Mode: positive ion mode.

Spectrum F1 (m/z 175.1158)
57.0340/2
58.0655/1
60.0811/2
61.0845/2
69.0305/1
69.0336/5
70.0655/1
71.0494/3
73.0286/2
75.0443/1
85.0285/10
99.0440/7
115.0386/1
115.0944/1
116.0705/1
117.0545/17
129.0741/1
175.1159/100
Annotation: By mass alone: 71.0494 C4H7O+. No formula scored well. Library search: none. Retention 29 s.

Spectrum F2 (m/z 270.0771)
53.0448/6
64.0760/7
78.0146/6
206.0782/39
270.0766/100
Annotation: Best ion formula, uncertain: C10H17NNaO4S+. Retention 37 s.
Structure candidates for C10H17NO4S [M+Na]+, most likely first: CC(CS(C)=O)C(=O)N1CCCC1C(=O)O (0.12) | none of these (0.88)
Fragment ions: 206.0782 = C9H13NNaO3+ (loss of CH4OS) | 270.0766 = precursor

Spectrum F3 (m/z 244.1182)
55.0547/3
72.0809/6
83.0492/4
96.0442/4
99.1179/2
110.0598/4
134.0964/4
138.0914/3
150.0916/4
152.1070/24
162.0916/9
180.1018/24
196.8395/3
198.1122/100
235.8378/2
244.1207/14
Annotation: Likely formula C11H17NO5 ([M+H]+, ion C11H18NO5+). Retention 130 s.
Structure candidates for C11H17NO5 [M+H]+, most likely first: CC(C)C(NC(=O)CC=CCC(=O)O)C(=O)O (in silico) (0.17) | none of these (0.83)
Fragment ions: 72.0809 = C4H10N+ | 96.0442 = C5H6NO+ | 110.0598 = C6H8NO+ | 134.0964 = C9H12N+ | 150.0916 = C9H12NO+ (loss of C2H6O4) | 152.1070 = C9H14NO+ (loss of C2H4O4) | 162.0916 = C10H12NO+ (loss of CH6O4) | 180.1018 = C10H14NO2+ (loss of CH2O2 + H2O) | 198.1122 = C10H16NO3+ (loss of CH2O2) | 244.1207 = precursor

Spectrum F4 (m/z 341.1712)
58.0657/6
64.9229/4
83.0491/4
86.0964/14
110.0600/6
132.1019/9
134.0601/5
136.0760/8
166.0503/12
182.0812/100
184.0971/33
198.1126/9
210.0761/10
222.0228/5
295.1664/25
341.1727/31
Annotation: Losses from the precursor: CH2O2 to 295.1664. By mass alone: 136.0760 C8H10NO+, 132.1019 C6H14NO2+, 110.0600 C6H8NO+, 86.0964 C5H12N+. Tentative formulas, best first: C16H25N2O6+, score 0.33. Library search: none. Retention 150 s.

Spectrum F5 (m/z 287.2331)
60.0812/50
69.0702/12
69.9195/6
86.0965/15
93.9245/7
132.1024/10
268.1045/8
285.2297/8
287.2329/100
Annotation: Best ion formula, uncertain: C15H31N2O3+. Likely class: Carboxylic acids and derivatives. Retention 162 s.
Fragment ions: 60.0812 = C3H10N+ | 69.0702 = C5H9+ | 86.0965 = C5H12N+ | 132.1024 = C6H14NO2+

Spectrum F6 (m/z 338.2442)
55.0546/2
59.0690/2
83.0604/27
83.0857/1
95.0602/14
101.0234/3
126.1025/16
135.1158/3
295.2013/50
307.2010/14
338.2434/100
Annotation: Losses from the precursor: CH5N to 307.2010. By mass alone: 126.1025 C6H12N3+, 101.0234 C4H5O3+, 95.0602 C5H7N2+, 83.0604 C4H7N2+. Tentative formulas, best first: C18H32N3O3+, score 0.46. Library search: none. Retention 164 s.

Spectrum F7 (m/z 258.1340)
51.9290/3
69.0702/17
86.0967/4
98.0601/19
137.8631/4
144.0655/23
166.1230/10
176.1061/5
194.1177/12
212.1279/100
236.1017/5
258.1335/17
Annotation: Likely formula C12H19NO5 ([M+H]+, ion C12H20NO5+). Retention 171 s.
Fragment ions: 69.0702 = C5H9+ | 86.0967 = C5H12N+ | 98.0601 = C5H8NO+ | 144.0655 = C6H10NO3+ | 166.1230 = C10H16NO+ (loss of C2H4O4) | 176.1061 = C11H14NO+ (loss of CH6O4) | 194.1177 = C11H16NO2+ (loss of CH2O2 + H2O) | 212.1279 = C11H18NO3+ (loss of CH2O2) | 258.1335 = precursor

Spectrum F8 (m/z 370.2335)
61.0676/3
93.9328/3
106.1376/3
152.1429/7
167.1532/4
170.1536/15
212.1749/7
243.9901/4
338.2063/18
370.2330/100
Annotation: Best ion formula, uncertain: C18H32N3O5+. Retention 204 s.
Fragment ions: 152.1429 = C10H18N+ | 167.1532 = C10H19N2+ | 170.1536 = C10H20NO+ | 212.1749 = C11H22N3O+ | 338.2063 = C17H28N3O4+ (loss of CH4O) | 370.2330 = precursor

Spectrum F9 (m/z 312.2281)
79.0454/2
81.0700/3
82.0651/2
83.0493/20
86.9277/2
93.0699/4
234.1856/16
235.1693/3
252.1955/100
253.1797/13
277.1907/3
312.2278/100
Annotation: Tentative formulas, best first: C16H30N3O3+, score 0.86. Top candidate: [M+H]+ of C16H29N3O3. If C16H30N3O3+: main product ions: 253.1797 C15H25O3+, 252.1955 C15H26NO2+, 234.1856 C15H24NO+, 83.0493 C5H7O+. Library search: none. Retention 234 s.

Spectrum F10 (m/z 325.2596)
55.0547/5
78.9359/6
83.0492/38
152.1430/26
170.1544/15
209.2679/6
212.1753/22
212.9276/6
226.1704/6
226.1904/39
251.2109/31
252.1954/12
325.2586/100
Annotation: Best ion formula, uncertain: C17H33N4O2+. Retention 237 s.
Fragment ions: 55.0547 = C4H7+ | 83.0492 = C5H7O+ | 152.1430 = C10H18N+ | 170.1544 = C10H20NO+ | 212.1753 = C11H22N3O+ | 226.1904 = C12H24N3O+ (loss of C5H9NO) | 251.2109 = C15H27N2O+ (loss of C2H6N2O) | 252.1954 = C15H26NO2+ (loss of C2H7N3) | 325.2586 = precursor

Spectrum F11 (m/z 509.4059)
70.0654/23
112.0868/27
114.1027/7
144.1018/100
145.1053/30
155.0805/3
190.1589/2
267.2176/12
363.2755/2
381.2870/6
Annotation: Tentative formulas, best first: C28H53N4O4+, score 0.61. Top candidate: [M+H]+ of C28H52N4O4. If C28H53N4O4+: fragments: 267.2176 C14H27N4O+, 144.1018 C7H14NO2+, 114.1027 C5H12N3+, 112.0868 C5H10N3+, 70.0654 C4H8N+. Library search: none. Retention 294 s.

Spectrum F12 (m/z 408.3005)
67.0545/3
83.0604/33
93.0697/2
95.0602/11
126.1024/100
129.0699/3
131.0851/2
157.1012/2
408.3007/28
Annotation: Tentative formulas, best first: C26H38N3O+, score 0.64. Top candidate: [M+H]+ of C26H37N3O. If C26H38N3O+: fragments: 126.1024 C6H12N3+, 95.0602 C5H7N2+, 83.0604 C4H7N2+. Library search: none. Retention 310 s.

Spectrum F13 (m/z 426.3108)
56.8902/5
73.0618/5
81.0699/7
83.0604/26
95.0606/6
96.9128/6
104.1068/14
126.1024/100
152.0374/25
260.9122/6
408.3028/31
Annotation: By mass alone: 126.1024 C6H12N3+, 104.1068 C5H14NO+, 95.0606 C5H7N2+, 83.0604 C4H7N2+, 81.0699 C6H9+. No formula scored well. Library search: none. Retention 311 s.

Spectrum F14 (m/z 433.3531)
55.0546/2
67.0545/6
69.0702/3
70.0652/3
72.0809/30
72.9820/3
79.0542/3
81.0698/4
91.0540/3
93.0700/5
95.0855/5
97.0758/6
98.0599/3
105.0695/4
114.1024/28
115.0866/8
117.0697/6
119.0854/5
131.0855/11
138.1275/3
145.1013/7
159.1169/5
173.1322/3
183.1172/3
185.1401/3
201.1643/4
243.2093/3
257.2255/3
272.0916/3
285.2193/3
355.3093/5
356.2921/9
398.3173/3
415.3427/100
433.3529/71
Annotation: Best ion formula, uncertain: C25H45N4O2+. Retention 326 s.
Fragment ions: 67.0545 = C5H7+ | 72.0809 = C4H10N+ | 81.0698 = C6H9+ | 93.0700 = C7H9+ | 95.0855 = C7H11+ | 97.0758 = C5H9N2+ | 114.1024 = C5H12N3+ | 115.0866 = C5H11N2O+ | 117.0697 = C9H9+ | 119.0854 = C9H11+ | 131.0855 = C10H11+ | 145.1013 = C11H13+ | 159.1169 = C12H15+ | 415.3427 = C25H43N4O+ (loss of H2O) | 433.3529 = precursor

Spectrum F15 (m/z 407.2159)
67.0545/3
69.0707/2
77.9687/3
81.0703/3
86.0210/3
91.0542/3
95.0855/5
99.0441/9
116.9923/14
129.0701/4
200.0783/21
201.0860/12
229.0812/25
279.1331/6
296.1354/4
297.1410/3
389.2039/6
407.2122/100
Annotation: By mass alone: 129.0701 C10H9+, 99.0441 C5H7O2+, 95.0855 C7H11+, 91.0542 C7H7+, 67.0545 C5H7+. No formula scored well. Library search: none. Retention 332 s.

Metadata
Source given for the study: environmental samples
MS platform: Q Exactive
This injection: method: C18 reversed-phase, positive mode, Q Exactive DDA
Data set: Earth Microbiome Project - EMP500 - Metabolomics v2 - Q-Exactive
